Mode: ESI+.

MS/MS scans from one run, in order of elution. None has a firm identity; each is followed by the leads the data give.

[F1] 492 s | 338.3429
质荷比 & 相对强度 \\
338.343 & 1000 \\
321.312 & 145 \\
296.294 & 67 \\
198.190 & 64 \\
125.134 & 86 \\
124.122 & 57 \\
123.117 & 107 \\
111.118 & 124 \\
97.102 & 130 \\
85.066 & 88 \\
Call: Ion formula C22H44NO+; adduct and structure open. This scan alone may not settle the call.

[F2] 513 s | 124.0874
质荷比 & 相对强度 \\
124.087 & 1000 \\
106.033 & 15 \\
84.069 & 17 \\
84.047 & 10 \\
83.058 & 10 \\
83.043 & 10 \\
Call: Best ion formula, uncertain: C6H10N3+. This scan alone may not settle the call.

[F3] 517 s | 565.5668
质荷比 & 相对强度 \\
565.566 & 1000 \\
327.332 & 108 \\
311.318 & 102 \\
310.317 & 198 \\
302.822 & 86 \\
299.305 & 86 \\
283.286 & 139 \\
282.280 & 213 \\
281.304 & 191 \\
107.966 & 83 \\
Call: Ion formula C36H73N2O2+; adduct and structure open. This scan alone may not settle the call.

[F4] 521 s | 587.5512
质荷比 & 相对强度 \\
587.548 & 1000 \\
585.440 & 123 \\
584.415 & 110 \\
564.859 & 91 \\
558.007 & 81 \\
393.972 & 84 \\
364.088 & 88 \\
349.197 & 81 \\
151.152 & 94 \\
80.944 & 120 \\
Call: Best ion formula, uncertain: C36H72N2NaO2+. Another ion of the same compound would help confirm this.

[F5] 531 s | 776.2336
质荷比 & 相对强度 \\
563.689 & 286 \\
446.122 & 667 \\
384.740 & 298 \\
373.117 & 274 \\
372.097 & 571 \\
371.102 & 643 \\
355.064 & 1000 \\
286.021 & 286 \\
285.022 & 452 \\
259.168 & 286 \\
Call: Reads as siloxane background ion. This scan alone may not settle the call. Confidence 0.93.

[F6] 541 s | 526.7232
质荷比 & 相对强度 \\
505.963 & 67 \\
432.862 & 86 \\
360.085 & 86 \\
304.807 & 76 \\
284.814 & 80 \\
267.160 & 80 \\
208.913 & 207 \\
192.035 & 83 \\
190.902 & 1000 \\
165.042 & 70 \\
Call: Reads as inorganic or metal-containing ion. Confidence 0.80.

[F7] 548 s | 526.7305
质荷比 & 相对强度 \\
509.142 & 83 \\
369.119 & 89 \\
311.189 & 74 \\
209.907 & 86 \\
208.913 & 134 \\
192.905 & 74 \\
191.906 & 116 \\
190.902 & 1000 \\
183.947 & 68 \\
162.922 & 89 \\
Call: Reads as inorganic or metal-containing ion. Confidence 0.80.

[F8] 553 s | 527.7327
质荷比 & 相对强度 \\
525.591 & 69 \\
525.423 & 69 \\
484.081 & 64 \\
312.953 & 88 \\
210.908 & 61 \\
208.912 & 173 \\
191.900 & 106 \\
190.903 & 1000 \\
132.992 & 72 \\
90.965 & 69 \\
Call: Reads as inorganic or metal-containing ion. Confidence 0.65.
